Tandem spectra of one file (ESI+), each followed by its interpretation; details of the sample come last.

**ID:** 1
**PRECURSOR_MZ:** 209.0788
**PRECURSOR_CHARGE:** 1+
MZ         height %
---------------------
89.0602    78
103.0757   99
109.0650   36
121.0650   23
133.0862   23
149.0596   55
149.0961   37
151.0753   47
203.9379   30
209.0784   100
Best ion formula, uncertain: C9H14NaO4+. This spectrum alone may not be enough to confirm it. Elutes at 78 s.

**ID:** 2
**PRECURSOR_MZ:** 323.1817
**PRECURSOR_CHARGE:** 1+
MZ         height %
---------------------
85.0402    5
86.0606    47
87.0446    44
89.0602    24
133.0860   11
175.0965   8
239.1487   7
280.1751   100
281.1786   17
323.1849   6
Losses from the precursor: HNCO to 280.1751. Fragments with one fitting formula: 89.0602 C4H9O2+, 87.0446 C4H7O2+, 86.0606 C4H8NO+, 85.0402 C3H5N2O+. Possible markers: 89.0602 (polyethylene glycol unit). Formula candidates: C13H27N2O7+ 0.23. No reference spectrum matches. Elutes at 80 s.

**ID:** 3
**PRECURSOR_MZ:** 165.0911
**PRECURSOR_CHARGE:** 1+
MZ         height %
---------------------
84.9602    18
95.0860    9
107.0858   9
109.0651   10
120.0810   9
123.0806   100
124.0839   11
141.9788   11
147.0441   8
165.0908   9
Likely formula C10H12O2 ([M+H]+, ion C10H13O2+). Elutes at 80 s.
Peaks:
- 95.0860 C7H11+
- 107.0858 C8H11+
- 109.0651 C7H9O+
- 123.0806 C8H11O+
- 165.0908 C10H13O2+ precursor

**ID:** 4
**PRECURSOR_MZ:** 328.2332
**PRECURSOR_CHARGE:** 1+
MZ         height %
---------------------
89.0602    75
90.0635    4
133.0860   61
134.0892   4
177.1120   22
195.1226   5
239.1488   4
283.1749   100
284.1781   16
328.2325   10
[M+NH4]+ of C14H30O7; best candidate, uncertain: CCOCCOCCOCCOCCOCCOCCO. Class: Organooxygen compounds. Elutes at 82 s.
Peaks:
- 89.0602 C4H9O2+
- 195.1226 C8H19O5+
- 239.1488 C10H23O6+
- 283.1749 C12H27O7+
- 328.2325 C14H34NO7+ precursor
Possible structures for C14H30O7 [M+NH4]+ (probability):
- 0.62 CCOCCOCCOCCOCCOCCOCCO
- 0.38 not listed

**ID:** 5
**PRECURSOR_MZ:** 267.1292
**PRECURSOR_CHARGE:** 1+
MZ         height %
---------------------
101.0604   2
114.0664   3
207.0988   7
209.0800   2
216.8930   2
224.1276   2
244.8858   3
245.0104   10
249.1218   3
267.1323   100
No formula scored well. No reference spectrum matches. Elutes at 82 s.

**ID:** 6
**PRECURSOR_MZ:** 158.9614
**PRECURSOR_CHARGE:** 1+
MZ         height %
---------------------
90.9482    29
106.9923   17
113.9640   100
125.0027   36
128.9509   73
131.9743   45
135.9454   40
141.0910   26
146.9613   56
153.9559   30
Reads as inorganic or metal-containing ion. Elutes at 83 s.

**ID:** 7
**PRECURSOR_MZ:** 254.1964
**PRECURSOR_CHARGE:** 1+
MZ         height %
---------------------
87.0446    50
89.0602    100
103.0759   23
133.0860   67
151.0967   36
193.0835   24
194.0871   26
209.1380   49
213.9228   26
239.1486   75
Best ion formula, uncertain: C11H28NO5+. Elutes at 83 s.
Peaks:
- 87.0446 C4H7O2+
- 89.0602 C4H9O2+
- 103.0759 C5H11O2+
- 151.0967 C6H15O4+
- 209.1380 C9H21O5+

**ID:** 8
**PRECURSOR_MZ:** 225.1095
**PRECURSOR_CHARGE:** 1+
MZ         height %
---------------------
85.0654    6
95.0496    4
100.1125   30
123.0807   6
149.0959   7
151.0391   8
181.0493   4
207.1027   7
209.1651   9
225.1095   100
Best ion formula, uncertain: C10H18NaO4+. Elutes at 85 s.

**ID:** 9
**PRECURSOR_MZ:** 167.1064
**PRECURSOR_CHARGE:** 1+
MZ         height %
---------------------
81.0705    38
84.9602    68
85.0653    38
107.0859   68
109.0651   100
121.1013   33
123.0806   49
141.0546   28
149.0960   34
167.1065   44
Likely formula C10H14O2 ([M+H]+, ion C10H15O2+). Elutes at 86 s.
Peaks:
- 81.0705 C6H9+
- 85.0653 C5H9O+
- 107.0859 C8H11+
- 109.0651 C7H9O+
- 121.1013 C9H13+
- 123.0806 C8H11O+
- 149.0960 C10H13O+
- 167.1065 C10H15O2+ precursor

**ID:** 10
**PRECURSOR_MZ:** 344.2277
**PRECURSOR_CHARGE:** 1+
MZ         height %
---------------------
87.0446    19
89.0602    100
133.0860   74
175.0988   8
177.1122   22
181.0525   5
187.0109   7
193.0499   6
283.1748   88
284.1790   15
Likely heptaethylene glycol, OCCOCCOCCOCCOCCOCCOCCO (C14H30O8, [M+NH4]+). Class: Organooxygen compounds. Elutes at 87 s.
Peaks:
- 87.0446 C4H7O2+
- 89.0602 C4H9O2+
- 283.1748 C12H27O7+
Possible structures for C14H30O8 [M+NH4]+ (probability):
- 0.78 heptaethylene glycol, OCCOCCOCCOCCOCCOCCOCCO
- 0.22 not listed

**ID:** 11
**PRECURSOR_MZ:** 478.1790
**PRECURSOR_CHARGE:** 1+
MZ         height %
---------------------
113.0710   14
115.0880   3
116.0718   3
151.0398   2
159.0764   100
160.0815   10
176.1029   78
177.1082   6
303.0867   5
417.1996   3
Fragments with one fitting formula: 159.0764 C6H11N2O3+, 113.0710 C5H9N2O+. No formula scored well. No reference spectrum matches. Elutes at 88 s.

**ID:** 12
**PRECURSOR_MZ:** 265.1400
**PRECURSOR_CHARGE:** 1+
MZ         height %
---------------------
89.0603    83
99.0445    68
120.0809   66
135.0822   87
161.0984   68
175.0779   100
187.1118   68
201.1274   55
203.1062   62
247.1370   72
Fragments with one fitting formula: 99.0445 C5H7O2+, 89.0603 C4H9O2+. Possible markers: 89.0603 (polyethylene glycol unit). No formula scored well. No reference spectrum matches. Elutes at 88 s.

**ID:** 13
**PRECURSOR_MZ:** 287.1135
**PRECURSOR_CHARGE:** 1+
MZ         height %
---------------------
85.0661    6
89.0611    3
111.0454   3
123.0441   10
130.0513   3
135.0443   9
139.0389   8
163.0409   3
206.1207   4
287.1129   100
Fragments with one fitting formula: 123.0441 C7H7O2+. Formula candidates: C14H15N4O3+ 0.12. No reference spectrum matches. Elutes at 88 s.

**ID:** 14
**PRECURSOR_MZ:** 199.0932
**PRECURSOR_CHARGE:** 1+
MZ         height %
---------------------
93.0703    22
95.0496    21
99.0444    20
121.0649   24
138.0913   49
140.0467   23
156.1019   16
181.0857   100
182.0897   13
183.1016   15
Best ion formula, uncertain: C8H16NaO4+. This ion alone may not settle the call. Elutes at 90 s.

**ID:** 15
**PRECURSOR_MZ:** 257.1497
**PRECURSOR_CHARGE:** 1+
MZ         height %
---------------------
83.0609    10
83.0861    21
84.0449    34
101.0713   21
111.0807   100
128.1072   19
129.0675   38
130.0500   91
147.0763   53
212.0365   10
Best ion formula, uncertain: C12H21N2O4+. Elutes at 90 s.
Peaks:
- 83.0609 C4H7N2+
- 83.0861 C6H11+
- 84.0449 C4H6NO+
- 101.0713 C4H9N2O+
- 111.0807 C7H11O+
- 128.1072 C7H14NO+
- 130.0500 C5H8NO3+
- 147.0763 C5H11N2O3+

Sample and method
Sample origin: Homo sapiens
Acquired on: Q Exactive
Preparation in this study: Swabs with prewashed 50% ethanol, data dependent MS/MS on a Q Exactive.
Sample: material: skin or object surface swab; extract: 50% ethanol swab
Data set: MS Group 4 Person 4.1 through 4.4
